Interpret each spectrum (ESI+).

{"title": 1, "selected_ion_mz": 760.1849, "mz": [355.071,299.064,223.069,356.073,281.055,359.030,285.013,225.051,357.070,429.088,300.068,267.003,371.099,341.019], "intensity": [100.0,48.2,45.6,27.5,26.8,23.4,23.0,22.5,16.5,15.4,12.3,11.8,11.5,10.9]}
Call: Likely siloxane background ion. This scan alone may not settle the call. RT = 11.8 min

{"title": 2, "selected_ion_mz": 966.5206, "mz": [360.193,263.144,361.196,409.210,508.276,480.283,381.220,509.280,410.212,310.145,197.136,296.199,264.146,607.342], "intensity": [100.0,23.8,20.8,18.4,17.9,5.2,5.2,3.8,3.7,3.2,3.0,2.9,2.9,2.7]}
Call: Tentative composition C48H72N9O12+. This scan alone may not settle the call. RT = 4.2 min.
Annotated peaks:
263.144 C19H19O+

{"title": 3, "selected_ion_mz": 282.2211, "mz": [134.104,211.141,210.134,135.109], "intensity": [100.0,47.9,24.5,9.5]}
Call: The ion is C20H28N+. This scan alone may not settle the call. RT = 9.3 min

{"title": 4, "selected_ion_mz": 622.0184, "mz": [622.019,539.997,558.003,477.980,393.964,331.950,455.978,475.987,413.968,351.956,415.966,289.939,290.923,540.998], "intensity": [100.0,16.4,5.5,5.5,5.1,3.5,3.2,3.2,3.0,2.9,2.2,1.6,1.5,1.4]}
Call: Likely inorganic or metal-containing ion. RT = 14.0 min

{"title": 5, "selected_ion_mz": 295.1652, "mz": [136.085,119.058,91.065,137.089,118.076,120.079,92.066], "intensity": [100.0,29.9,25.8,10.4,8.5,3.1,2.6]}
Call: [M+H]+ of C15H22N2O4; probably H-Tyr-Ile-OH, CCC(C)C(NC(=O)C(N)Cc1ccc(O)cc1)C(=O)O or a near isomer. Class: Carboxylic acids and derivatives. This scan alone may not settle the call. RT = 2.1 min.
Ranked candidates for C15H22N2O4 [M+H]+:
H-Tyr-Ile-OH, CCC(C)C(NC(=O)C(N)Cc1ccc(O)cc1)C(=O)O: 0.29
H-Tyr-Leu-OH, CC(C)CC(NC(=O)C(N)Cc1ccc(O)cc1)C(=O)O: 0.15
H-Leu-Tyr-OH, CC(C)CC(N)C(=O)NC(Cc1ccc(O)cc1)C(=O)O: 0.03
not listed: 0.53

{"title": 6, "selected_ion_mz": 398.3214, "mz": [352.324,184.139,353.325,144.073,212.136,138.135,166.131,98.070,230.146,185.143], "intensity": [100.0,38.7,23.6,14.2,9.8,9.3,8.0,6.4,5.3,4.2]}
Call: Tentative composition C23H44NO4+. RT = 7.2 min.
Annotated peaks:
352.324 C22H42NO2+

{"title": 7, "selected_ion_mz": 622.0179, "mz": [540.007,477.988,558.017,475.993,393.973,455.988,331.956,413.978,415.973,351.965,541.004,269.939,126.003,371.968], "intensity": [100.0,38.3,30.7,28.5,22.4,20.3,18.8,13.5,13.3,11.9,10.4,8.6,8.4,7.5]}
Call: Likely inorganic or metal-containing ion. This scan alone may not settle the call. RT = 13.9 min

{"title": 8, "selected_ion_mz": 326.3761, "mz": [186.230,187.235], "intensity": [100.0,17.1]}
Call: Tentative composition C22H48N+. This scan alone may not settle the call. RT = 8.0 min

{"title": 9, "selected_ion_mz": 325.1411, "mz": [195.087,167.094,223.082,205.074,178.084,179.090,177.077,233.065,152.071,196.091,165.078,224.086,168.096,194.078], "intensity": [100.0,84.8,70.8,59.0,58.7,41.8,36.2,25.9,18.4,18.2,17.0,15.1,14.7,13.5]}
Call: Tentative composition C20H21O4+. This scan alone may not settle the call. Much of the strong signal is not assigned to this ion. RT = 7.1 min

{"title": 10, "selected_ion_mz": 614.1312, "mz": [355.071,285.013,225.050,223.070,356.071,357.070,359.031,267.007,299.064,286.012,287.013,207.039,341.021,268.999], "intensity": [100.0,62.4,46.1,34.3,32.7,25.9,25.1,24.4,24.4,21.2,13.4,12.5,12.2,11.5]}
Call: Likely siloxane background ion. RT = 10.2 min

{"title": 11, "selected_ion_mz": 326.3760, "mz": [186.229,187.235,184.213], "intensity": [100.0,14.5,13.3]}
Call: Tentative composition C22H48N+. This scan alone may not settle the call. RT = 8.2 min

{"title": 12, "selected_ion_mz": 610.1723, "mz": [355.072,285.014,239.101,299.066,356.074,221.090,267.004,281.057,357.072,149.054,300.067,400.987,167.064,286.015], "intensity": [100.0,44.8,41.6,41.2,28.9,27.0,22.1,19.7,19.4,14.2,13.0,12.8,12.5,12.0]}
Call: Likely siloxane background ion. This scan alone may not settle the call. RT = 12.1 min

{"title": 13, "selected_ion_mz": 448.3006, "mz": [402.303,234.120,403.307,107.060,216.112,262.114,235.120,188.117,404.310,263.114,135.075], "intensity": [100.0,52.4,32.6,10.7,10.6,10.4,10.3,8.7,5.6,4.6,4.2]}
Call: Tentative composition C26H42NO5+. RT = 6.6 min

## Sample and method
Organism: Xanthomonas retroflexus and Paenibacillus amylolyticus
Instrument: microTOF LC
Extract: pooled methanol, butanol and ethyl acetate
Treatment: co-culture interaction zone
Time: 48 h
Medium: 50% tryptic soy agar
Dataset: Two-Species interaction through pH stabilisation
Keywords: Metabolomics, Bacteria
